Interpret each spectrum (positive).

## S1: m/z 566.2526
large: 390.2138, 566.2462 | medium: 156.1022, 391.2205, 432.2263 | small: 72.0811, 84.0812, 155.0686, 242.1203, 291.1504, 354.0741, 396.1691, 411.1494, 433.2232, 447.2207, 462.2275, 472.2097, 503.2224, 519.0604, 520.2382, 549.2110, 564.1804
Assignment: Losses from the precursor: C6H8O6 to 390.2138. Low-mass fragments fit 156.1022 C8H14NO2+, 84.0812 C5H10N+, 72.0811 C4H10N+. RT = 171 s

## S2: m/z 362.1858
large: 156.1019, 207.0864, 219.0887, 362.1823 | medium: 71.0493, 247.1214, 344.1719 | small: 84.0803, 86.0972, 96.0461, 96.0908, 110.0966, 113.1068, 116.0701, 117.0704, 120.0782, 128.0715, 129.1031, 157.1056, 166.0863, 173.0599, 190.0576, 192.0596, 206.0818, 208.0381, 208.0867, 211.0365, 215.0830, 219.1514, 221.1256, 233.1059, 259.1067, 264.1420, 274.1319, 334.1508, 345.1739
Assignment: C17H24N5O4+; most likely C17H23N5O4 as [M+H]+. No structure assigned. Estimated probability 0.81. RT = 178 s.
Structure candidates for C17H23N5O4 [M+H]+, most likely first: COc1cc2c(N)nc(NCCCNC(=O)C3CCCO3)nc2cc1O (45%) | COc1cc2nc(NCCCNC(=O)C3CCCO3)nc(N)c2cc1O (in silico) (4%) | none of these (51%)
Peak formulas, by exact mass: 71.0493 C4H7O+ | 84.0803 C5H10N+ | 86.0972 C5H12N+ | 110.0966 C7H12N+ | 113.1068 C6H13N2+ | 116.0701 C5H10NO2+ | 117.0704 C9H9+ | 156.1019 C8H14NO2+ | 166.0863 C9H12NO2+ | 173.0599 C11H9O2+ | 206.0818 C11H12NO3+ | 207.0864 C9H11N4O2+ | 219.0887 C12H13NO3+• | 259.1067 C14H15N2O3+ | 334.1508 C15H20N5O4+ (loss of C2H4) | 344.1719 C17H22N5O3+ (loss of H2O) | 362.1823 C17H24N5O4+ (precursor)

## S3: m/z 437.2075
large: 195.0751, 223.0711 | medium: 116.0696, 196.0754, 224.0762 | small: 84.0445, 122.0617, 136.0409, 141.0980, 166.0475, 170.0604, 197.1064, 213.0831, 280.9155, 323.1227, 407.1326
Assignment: Ion formula probably C20H29N4O7+. RT = 151 s

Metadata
Sample origin: Homo sapiens
Mass spectrometer: maXis
Preparation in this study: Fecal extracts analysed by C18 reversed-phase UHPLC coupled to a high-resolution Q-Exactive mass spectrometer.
Material: feces
Clinical group: Crohn's disease
Study: IBD Severity Part 2 Human Samples
Keywords: Human, IBD, Fecal, Serum
